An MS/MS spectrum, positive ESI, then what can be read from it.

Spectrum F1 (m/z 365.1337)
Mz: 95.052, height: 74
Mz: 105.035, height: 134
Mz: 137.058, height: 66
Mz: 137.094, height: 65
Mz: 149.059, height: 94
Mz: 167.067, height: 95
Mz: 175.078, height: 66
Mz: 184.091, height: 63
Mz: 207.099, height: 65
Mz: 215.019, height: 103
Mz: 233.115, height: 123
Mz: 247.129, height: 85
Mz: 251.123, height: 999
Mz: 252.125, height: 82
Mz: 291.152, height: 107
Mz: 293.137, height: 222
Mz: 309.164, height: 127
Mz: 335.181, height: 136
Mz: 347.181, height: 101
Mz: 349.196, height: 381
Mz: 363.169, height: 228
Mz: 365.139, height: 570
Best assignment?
Ion formula probably C20H22NaO5+. This scan alone may not settle the call. Observed at 3.9 min.

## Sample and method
Source: Homo sapiens
Mass spectrometer: maXis
Preparation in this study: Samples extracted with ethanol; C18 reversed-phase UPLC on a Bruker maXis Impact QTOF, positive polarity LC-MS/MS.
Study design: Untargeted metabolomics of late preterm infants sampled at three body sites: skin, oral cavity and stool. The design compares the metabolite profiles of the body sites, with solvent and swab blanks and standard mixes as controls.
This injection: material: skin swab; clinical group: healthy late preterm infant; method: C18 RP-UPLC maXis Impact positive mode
